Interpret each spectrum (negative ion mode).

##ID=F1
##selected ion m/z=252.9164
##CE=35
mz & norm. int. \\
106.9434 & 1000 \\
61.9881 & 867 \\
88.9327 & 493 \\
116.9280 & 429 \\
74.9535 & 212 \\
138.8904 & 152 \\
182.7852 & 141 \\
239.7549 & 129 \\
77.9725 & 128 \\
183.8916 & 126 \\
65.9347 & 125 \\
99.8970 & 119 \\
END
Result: Likely inorganic or metal-containing ion. Eluted at 1.1 min.

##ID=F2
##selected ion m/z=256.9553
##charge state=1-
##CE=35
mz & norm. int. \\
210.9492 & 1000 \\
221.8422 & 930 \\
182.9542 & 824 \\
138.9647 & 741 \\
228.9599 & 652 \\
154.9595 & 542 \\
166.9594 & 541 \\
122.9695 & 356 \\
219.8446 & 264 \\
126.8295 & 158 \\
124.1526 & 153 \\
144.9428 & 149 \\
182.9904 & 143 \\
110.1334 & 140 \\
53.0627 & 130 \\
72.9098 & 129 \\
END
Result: Likely inorganic or metal-containing ion. Eluted at 1.0 min.

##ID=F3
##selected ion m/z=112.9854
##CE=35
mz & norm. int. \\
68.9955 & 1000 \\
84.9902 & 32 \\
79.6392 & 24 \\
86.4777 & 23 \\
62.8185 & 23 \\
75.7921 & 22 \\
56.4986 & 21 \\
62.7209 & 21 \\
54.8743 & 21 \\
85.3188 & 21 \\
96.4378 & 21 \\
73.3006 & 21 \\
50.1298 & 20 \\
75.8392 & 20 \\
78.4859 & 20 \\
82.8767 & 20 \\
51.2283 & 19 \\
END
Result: Likely Trifluoroacetic acid, O=C(O)C(F)(F)F (C2HF3O2, [M-H]-). Class: Carboxylic acids and derivatives. A better scan would help confirm this. Eluted at 1.0 min.
Structure candidates for C2HF3O2 [M-H]-, most likely first: 0.77 Trifluoroacetic acid, O=C(O)C(F)(F)F; 0.23 something else

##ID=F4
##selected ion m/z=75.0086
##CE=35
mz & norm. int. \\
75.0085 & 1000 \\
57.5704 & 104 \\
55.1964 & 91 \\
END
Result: Ion formula C2H3O3-; adduct and structure open. A better scan would help confirm this. Eluted at 1.2 min.

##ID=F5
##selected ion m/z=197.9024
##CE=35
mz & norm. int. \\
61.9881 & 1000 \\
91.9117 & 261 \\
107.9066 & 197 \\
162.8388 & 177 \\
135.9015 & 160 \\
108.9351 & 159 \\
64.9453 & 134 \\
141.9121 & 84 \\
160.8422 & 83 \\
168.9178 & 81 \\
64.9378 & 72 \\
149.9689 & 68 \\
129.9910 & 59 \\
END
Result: Likely inorganic or metal-containing ion. The spectrum may be mixed. Eluted at 1.1 min.

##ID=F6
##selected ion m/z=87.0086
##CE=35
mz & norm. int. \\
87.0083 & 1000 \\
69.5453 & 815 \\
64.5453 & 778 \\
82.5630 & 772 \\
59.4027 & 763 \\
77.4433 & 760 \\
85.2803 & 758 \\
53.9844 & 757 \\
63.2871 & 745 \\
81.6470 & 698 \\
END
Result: Tentative composition C3H3O3-. Another ion of the same compound would help confirm this. Much of the strong signal is not assigned to this ion. Eluted at 1.1 min.

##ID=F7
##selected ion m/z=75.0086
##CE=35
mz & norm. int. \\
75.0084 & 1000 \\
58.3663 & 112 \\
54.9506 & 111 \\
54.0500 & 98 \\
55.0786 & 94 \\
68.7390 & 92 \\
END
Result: Ion formula C2H3O3-; adduct and structure open. A better scan would help confirm this. Eluted at 1.1 min.

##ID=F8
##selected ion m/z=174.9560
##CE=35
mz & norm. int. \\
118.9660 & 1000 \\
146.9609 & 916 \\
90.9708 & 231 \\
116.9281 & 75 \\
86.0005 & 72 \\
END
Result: Reads as calcium adduct ion (CaC3H3O6-). Eluted at 1.0 min.

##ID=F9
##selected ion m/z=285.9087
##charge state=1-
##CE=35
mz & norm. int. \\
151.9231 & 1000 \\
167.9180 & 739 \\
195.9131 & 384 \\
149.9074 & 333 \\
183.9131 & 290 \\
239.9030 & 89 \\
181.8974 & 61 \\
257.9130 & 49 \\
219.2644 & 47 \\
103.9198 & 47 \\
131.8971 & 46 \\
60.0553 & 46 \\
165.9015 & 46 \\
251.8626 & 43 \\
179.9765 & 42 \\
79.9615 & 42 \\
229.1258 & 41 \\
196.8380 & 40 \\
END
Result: Likely inorganic or metal-containing ion. Eluted at 1.1 min.

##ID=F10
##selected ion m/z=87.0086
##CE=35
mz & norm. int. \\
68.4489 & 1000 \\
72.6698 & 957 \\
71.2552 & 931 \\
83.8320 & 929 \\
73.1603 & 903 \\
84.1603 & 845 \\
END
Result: Tentative composition C3H3O3-. Another ion of the same compound would help confirm this. Much of the strong signal is not assigned to this ion. Eluted at 1.0 min.

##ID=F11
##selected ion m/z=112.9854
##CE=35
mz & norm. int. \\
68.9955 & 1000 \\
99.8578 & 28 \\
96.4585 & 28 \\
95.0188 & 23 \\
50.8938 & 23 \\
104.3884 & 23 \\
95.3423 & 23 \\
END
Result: Tentatively Trifluoroacetic acid, O=C(O)C(F)(F)F (C2HF3O2, [M-H]-). Eluted at 1.2 min.
Structure candidates for C2HF3O2 [M-H]-, most likely first: 0.60 Trifluoroacetic acid, O=C(O)C(F)(F)F; 0.40 something else

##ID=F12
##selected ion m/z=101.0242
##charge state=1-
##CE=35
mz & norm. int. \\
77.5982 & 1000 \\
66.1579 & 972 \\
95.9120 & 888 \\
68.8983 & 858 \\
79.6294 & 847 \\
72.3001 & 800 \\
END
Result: Tentative composition C4H5O3-. May be an in-source fragment. Much of the strong signal is not assigned to this ion. Eluted at 1.1 min.

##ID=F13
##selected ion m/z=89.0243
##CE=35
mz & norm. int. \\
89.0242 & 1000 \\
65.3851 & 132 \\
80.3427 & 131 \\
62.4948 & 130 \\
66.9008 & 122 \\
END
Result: Tentative composition C3H5O3-. A better scan would help confirm this. Eluted at 1.2 min.

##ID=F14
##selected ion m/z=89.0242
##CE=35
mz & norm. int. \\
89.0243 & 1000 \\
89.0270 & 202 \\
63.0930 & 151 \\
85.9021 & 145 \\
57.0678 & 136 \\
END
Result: Tentative composition C3H5O3-. A better scan would help confirm this. Eluted at 1.1 min.

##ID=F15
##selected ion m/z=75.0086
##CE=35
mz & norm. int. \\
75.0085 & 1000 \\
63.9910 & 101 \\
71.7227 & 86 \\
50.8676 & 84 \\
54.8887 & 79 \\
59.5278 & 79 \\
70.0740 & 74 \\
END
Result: Ion formula C2H3O3-; adduct and structure open. A better scan would help confirm this. Eluted at 1.0 min.

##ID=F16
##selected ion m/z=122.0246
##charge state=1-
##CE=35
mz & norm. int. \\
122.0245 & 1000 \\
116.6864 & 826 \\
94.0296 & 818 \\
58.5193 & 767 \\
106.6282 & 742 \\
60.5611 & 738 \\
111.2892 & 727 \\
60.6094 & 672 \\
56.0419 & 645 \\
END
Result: Tentative composition C6H4NO2-. A better scan would help confirm this. Much of the strong signal is not assigned to this ion. Eluted at 1.1 min.

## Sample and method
Species: Vibrio cholerae
Instrument: Thermo Fusion Orbitrap
Strain: N16961 background
Material: bacterial cells
Method: rp neg
Sample: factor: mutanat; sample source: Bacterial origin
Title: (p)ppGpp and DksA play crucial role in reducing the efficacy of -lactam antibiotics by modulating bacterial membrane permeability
